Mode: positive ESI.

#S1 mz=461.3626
m/z 95.086, Int. 6 [C7H11+] / m/z 109.101, Int. 11 [C8H13+] / m/z 111.116, Int. 5 [C8H15+] / m/z 123.041, Int. 7 / m/z 123.080, Int. 5 [C8H11O+] / m/z 123.116, Int. 5 [C9H15+] / m/z 137.056, Int. 5 / m/z 149.023, Int. 100 [C8H5O3+] /
m/z 195.100, Int. 5 [C11H15O3+] / m/z 255.120, Int. 15 / m/z 269.135, Int. 7 / m/z 329.153, Int. 5 / m/z 368.709, Int. 4 / m/z 461.364, Int. 14 [precursor]
ID: [M+H]+ of C29H48O4; a weak lead is 1-O-decyl 2-O-(9-methyldecyl) benzene-1,2-dicarboxylate, CCCCCCCCCCOC(=O)c1ccccc1C(=O)OCCCCCCCCC(C)C or something close to it. Likely class: Benzene and substituted derivatives. This scan alone may not settle the call. tR 79.7 min.
Ranked candidates for C29H48O4 [M+H]+: 1-O-decyl 2-O-undecyl benzene-1,2-dicarboxylate, CCCCCCCCCCCOC(=O)c1ccccc1C(=O)OCCCCCCCCCC, p=0.22; CCCCCCCCCCCCCCOC(=O)c1ccccc1C(=O)OC(C(C)C)C(C)C, p=0.04; 2-O-heptan-2-yl 1-O-tetradecyl benzene-1,2-dicarboxylate, CCCCCCCCCCCCCCOC(=O)c1ccccc1C(=O)OC(C)CCCCC, p=0.03; 1-O-decyl 2-O-(9-methyldecyl) benzene-1,2-dicarboxylate, CCCCCCCCCCOC(=O)c1ccccc1C(=O)OCCCCCCCCC(C)C, p=0.03; not listed, p=0.68

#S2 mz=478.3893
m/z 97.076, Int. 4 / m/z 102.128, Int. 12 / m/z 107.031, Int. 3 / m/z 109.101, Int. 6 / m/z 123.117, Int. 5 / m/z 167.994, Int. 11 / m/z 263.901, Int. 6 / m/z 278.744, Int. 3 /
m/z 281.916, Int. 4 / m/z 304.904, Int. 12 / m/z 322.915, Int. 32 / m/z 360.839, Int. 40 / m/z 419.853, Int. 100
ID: Fragments with one fitting formula: 109.101 C8H13+, 102.128 C6H16N+. tR 79.7 min.

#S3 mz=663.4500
m/z 97.101, Int. 7 [C7H13+] / m/z 284.331, Int. 9 / m/z 338.377, Int. 16 / m/z 340.393, Int. 8 / m/z 352.393, Int. 8 / m/z 356.388, Int. 60 / m/z 357.392, Int. 15 / m/z 439.203, Int. 14 [C26H32O4P+] /
m/z 495.265, Int. 100 [C30H40O4P+] / m/z 538.591, Int. 13 / m/z 539.595, Int. 12 / m/z 551.328, Int. 63 [C34H48O4P+] / m/z 607.390, Int. 20 [C38H56O4P+ loss of C4H8] / m/z 663.456, Int. 7 [precursor]
ID: [M+H]+ of C42H63O4P, probably Tris(2,4-di-tert-butylphenyl)phosphate, CC(C)(C)c1ccc(OP(=O)(Oc2ccc(C(C)(C)C)cc2C(C)(C)C)Oc2ccc(C(C)(C)C)cc2C(C)(C)C)c(C(C)(C)C)c1. This scan alone may not settle the call. tR 75.8 min.
Ranked candidates for C42H63O4P [M+H]+: Tris(2,4-di-tert-butylphenyl)phosphate, CC(C)(C)c1ccc(OP(=O)(Oc2ccc(C(C)(C)C)cc2C(C)(C)C)Oc2ccc(C(C)(C)C)cc2C(C)(C)C)c(C(C)(C)C)c1, p=0.73; tris(3,5-ditert-butylphenyl) phosphate, CC(C)(C)c1cc(OP(=O)(Oc2cc(C(C)(C)C)cc(C(C)(C)C)c2)Oc2cc(C(C)(C)C)cc(C(C)(C)C)c2)cc(C(C)(C)C)c1, p=0.04; not listed, p=0.23

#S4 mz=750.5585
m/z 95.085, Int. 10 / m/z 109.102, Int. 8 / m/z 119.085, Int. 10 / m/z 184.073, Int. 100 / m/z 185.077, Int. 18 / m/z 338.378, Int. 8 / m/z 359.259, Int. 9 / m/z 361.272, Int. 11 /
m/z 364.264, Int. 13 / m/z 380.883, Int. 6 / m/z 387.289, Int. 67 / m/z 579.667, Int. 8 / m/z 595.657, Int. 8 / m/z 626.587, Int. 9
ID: Fragments with one fitting formula: 119.085 C9H11+, 109.102 C8H13+, 95.085 C7H11+. tR 77.7 min.

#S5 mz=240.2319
m/z 98.097, Int. 1 / m/z 100.112, Int. 27 [C6H14N+] / m/z 123.117, Int. 1 [C9H15+] / m/z 141.127, Int. 3 [C9H17O+ loss of C6H13N] / m/z 164.143, Int. 2 / m/z 180.174, Int. 1 / m/z 181.170, Int. 15 / m/z 240.232, Int. 100 [precursor]
ID: Ion formula probably C15H30NO+. tR 76.7 min.

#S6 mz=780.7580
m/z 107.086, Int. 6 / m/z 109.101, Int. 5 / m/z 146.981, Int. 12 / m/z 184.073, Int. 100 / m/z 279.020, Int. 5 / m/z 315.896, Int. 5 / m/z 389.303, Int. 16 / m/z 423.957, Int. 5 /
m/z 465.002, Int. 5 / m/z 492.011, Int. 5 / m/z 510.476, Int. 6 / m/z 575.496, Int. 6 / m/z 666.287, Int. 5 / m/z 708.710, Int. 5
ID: Fragments with one fitting formula: 109.101 C8H13+, 107.086 C8H11+. tR 75.8 min.

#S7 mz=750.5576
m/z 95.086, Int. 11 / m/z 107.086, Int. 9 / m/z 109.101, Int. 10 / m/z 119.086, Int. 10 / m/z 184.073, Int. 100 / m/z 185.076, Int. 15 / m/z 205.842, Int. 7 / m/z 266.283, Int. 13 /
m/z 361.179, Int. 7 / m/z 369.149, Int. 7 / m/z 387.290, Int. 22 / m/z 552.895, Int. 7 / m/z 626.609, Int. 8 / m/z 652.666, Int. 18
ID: Fragments with one fitting formula: 119.086 C9H11+, 109.101 C8H13+, 107.086 C8H11+, 95.086 C7H11+. tR 76.7 min.

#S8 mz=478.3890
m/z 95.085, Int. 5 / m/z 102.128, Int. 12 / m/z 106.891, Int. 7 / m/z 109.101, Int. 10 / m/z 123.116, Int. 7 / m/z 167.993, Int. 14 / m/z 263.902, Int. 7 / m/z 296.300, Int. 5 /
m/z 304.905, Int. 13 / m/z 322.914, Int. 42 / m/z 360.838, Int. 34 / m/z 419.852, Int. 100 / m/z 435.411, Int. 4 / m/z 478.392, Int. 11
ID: Ion formula probably C29H52NO4+. This ion alone may not settle the call. Some main peaks are unassigned, so the spectrum may be mixed. tR 77.6 min.

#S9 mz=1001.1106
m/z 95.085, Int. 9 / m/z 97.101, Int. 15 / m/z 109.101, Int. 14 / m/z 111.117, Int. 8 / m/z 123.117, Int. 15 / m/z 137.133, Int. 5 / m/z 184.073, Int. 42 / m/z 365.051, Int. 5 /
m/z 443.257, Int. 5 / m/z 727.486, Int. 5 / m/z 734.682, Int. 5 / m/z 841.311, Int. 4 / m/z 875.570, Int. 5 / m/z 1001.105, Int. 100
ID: Fragments with one fitting formula: 137.133 C10H17+, 123.117 C9H15+, 111.117 C8H15+, 109.101 C8H13+, 97.101 C7H13+, 95.085 C7H11+. tR 75.4 min.

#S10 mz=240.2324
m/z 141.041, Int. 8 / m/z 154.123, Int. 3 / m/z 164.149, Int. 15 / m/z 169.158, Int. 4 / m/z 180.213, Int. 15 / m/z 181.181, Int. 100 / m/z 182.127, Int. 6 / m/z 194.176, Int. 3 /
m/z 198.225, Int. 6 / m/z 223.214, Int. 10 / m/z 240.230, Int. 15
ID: Ion formula probably C15H30NO+. tR 79.8 min.

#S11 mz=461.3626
m/z 95.086, Int. 8 [C7H11+] / m/z 106.894, Int. 4 / m/z 109.101, Int. 6 [C8H13+] / m/z 121.102, Int. 5 [C9H13+] / m/z 123.042, Int. 6 / m/z 123.080, Int. 6 [C8H11O+] / m/z 123.117, Int. 6 [C9H15+] / m/z 149.023, Int. 100 [C8H5O3+] /
m/z 181.083, Int. 6 / m/z 183.063, Int. 4 / m/z 197.078, Int. 5 / m/z 255.119, Int. 10 / m/z 387.172, Int. 4 / m/z 449.033, Int. 4
ID: Ion C29H49O4+, likely [M+H]+ of C29H48O4; structure open. Likely class: Benzene and substituted derivatives. This scan alone may not settle the call. tR 78.7 min.
Ranked candidates for C29H48O4 [M+H]+: 1-O-decyl 2-O-undecyl benzene-1,2-dicarboxylate, CCCCCCCCCCCOC(=O)c1ccccc1C(=O)OCCCCCCCCCC, p=0.11; 2-henicosoxycarbonylbenzoic acid, CCCCCCCCCCCCCCCCCCCCCOC(=O)c1ccccc1C(=O)O, p=0.10; not listed, p=0.79

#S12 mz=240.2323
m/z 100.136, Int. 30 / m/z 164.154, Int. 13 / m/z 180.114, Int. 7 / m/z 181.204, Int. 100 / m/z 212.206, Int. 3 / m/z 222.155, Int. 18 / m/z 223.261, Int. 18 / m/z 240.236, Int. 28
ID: Ion formula probably C15H30NO+. This scan alone may not settle the call. Some main peaks are unassigned, so the spectrum may be mixed. tR 77.7 min.

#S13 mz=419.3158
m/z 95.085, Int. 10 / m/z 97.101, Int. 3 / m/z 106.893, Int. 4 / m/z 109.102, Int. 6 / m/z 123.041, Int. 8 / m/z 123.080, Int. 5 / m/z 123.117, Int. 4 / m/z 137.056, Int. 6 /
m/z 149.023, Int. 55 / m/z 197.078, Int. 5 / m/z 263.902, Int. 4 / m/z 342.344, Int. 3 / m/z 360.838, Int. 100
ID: Ion C26H43O4+, likely [M+H]+ of C26H42O4; structure open. Some main peaks are unassigned, so the spectrum may be mixed. tR 79.7 min.

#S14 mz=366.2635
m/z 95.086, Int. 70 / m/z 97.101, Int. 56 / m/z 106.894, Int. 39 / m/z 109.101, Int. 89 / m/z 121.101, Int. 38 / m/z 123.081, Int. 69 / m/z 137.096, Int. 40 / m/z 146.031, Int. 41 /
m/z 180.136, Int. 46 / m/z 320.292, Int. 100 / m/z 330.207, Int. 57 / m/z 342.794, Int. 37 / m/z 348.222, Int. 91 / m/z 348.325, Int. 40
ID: Ion formula probably C21H36NO4+. tR 76.6 min.

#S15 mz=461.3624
m/z 95.086, Int. 9 [C7H11+] / m/z 106.892, Int. 4 / m/z 109.101, Int. 14 [C8H13+] / m/z 121.101, Int. 6 [C9H13+] / m/z 123.041, Int. 10 / m/z 123.117, Int. 7 [C9H15+] / m/z 137.132, Int. 5 [C10H17+] / m/z 149.023, Int. 100 [C8H5O3+] /
m/z 181.083, Int. 6 / m/z 195.100, Int. 5 [C11H15O3+] / m/z 255.120, Int. 15 / m/z 329.158, Int. 9 / m/z 387.176, Int. 6 / m/z 461.358, Int. 5 [precursor]
ID: [M+H]+ of C29H48O4; a weak lead is 1-O-decyl 2-O-(9-methyldecyl) benzene-1,2-dicarboxylate, CCCCCCCCCCOC(=O)c1ccccc1C(=O)OCCCCCCCCC(C)C or something close to it. Likely class: Benzene and substituted derivatives. This scan alone may not settle the call. tR 77.6 min.
Ranked candidates for C29H48O4 [M+H]+: 1-O-decyl 2-O-undecyl benzene-1,2-dicarboxylate, CCCCCCCCCCCOC(=O)c1ccccc1C(=O)OCCCCCCCCCC, p=0.22; CCCCCCCCCCCCCCOC(=O)c1ccccc1C(=O)OC(C(C)C)C(C)C, p=0.04; 2-O-heptan-2-yl 1-O-tetradecyl benzene-1,2-dicarboxylate, CCCCCCCCCCCCCCOC(=O)c1ccccc1C(=O)OC(C)CCCCC, p=0.03; 1-O-decyl 2-O-(9-methyldecyl) benzene-1,2-dicarboxylate, CCCCCCCCCCOC(=O)c1ccccc1C(=O)OCCCCCCCCC(C)C, p=0.03; not listed, p=0.68

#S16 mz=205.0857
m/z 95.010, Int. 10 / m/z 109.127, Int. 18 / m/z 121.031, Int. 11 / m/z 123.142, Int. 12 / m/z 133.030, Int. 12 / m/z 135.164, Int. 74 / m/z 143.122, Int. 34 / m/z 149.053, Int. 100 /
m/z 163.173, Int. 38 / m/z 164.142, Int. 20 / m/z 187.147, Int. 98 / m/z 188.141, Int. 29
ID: Ion formula probably C12H13O3+. This scan alone may not settle the call. Some main peaks are unassigned, so the spectrum may be mixed. tR 77.2 min.

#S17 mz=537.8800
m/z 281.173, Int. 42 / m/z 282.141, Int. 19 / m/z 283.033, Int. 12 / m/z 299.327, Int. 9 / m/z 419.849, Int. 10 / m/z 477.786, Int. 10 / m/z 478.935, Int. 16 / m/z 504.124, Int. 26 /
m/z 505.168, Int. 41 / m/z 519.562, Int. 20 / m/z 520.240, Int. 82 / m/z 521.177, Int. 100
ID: Reads as inorganic or metal-containing ion. This scan alone may not settle the call. tR 78.8 min.

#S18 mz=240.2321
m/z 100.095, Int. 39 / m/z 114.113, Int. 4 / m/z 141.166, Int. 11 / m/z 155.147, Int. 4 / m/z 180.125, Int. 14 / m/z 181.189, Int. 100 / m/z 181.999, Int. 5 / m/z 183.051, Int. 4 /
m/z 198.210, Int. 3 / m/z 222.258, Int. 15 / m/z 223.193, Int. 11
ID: Ion formula probably C15H30NO+. This scan alone may not settle the call. Some main peaks are unassigned, so the spectrum may be mixed. tR 78.8 min.

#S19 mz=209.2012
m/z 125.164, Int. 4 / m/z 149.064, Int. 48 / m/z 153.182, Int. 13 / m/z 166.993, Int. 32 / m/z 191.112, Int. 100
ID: Composition C13H25N2+; not identified further. This scan alone may not settle the call. Some main peaks are unassigned, so the spectrum may be mixed. tR 78.4 min.

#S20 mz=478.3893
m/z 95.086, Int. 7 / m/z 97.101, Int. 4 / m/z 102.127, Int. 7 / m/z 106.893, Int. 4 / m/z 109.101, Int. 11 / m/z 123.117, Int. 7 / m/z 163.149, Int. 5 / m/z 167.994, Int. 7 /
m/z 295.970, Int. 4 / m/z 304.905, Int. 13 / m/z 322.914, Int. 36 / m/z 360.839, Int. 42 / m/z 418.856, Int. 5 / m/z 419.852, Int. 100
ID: Fragments with one fitting formula: 123.117 C9H15+, 109.101 C8H13+, 102.127 C6H16N+, 95.086 C7H11+. tR 78.6 min.

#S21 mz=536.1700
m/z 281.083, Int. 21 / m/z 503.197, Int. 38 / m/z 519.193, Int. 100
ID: Reads as siloxane background ion. This scan alone may not settle the call. tR 78.8 min.

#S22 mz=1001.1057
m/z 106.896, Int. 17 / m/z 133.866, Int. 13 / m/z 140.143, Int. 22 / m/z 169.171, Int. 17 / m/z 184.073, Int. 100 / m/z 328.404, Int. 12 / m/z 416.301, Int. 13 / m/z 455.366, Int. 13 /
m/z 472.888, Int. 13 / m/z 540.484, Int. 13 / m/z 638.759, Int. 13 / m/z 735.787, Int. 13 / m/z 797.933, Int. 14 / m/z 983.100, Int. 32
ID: Precursor loses H2O to 983.100. Fragments with one fitting formula: 140.143 C9H18N+. tR 76.5 min.

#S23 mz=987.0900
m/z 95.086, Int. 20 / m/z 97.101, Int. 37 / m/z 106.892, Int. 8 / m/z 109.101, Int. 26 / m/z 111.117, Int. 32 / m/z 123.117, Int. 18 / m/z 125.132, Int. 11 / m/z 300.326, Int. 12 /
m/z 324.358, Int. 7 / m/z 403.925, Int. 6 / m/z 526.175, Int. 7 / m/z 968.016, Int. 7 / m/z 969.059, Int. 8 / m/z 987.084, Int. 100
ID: Fragments with one fitting formula: 125.132 C9H17+, 123.117 C9H15+, 111.117 C8H15+, 109.101 C8H13+, 97.101 C7H13+, 95.086 C7H11+. tR 75.3 min.

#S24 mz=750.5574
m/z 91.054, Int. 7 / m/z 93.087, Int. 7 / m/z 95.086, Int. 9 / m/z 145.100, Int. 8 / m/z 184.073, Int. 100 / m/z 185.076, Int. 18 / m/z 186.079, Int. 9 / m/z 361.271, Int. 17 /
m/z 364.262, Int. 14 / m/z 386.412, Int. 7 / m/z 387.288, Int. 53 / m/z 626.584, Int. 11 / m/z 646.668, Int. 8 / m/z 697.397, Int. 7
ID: Fragments with one fitting formula: 95.086 C7H11+, 91.054 C7H7+. tR 78.8 min.

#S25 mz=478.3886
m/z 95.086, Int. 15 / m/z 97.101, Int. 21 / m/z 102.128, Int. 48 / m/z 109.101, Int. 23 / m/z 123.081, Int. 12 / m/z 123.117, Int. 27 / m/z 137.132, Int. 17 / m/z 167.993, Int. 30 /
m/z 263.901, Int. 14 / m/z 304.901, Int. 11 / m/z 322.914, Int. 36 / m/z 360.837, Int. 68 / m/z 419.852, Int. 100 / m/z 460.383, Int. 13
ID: Fragments with one fitting formula: 123.117 C9H15+, 109.101 C8H13+, 102.128 C6H16N+, 97.101 C7H13+, 95.086 C7H11+. tR 75.6 min.

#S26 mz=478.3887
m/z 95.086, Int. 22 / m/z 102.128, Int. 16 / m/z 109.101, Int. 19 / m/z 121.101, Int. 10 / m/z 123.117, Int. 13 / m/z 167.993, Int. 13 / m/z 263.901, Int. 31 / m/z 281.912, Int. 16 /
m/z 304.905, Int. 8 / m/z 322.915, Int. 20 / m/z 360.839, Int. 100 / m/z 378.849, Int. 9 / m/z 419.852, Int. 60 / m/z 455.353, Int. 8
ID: Ion formula probably C29H52NO4+. This ion alone may not settle the call. tR 76.6 min.

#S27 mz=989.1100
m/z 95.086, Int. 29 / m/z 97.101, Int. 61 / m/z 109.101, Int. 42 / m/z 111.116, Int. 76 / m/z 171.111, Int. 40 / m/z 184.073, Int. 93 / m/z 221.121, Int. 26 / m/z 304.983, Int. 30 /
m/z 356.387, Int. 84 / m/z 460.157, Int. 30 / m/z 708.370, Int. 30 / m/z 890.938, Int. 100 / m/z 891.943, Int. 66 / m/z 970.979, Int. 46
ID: Fragments with one fitting formula: 111.116 C8H15+, 109.101 C8H13+, 97.101 C7H13+, 95.086 C7H11+. tR 75.4 min.

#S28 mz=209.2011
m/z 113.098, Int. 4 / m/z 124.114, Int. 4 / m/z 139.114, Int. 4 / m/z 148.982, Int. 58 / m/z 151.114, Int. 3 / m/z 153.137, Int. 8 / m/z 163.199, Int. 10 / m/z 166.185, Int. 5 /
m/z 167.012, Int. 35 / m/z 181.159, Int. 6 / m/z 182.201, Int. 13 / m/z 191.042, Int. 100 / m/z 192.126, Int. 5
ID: Composition C13H25N2+; not identified further. This scan alone may not settle the call. Some main peaks are unassigned, so the spectrum may be mixed. tR 79.5 min.

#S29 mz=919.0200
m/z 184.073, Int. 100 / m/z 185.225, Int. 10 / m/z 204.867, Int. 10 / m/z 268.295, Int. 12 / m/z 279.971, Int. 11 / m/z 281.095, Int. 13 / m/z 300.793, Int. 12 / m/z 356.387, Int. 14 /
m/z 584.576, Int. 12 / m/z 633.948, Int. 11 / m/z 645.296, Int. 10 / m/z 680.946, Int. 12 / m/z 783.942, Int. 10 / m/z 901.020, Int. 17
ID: Not annotated. tR 75.5 min.

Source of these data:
Organism: Homo sapiens
Acquired on: LTQ Orbitrap Velos
Method: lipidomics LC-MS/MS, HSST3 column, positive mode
Time: 48 h
Material: primary lung fibroblasts
Treatment: mock infection (control)
Study: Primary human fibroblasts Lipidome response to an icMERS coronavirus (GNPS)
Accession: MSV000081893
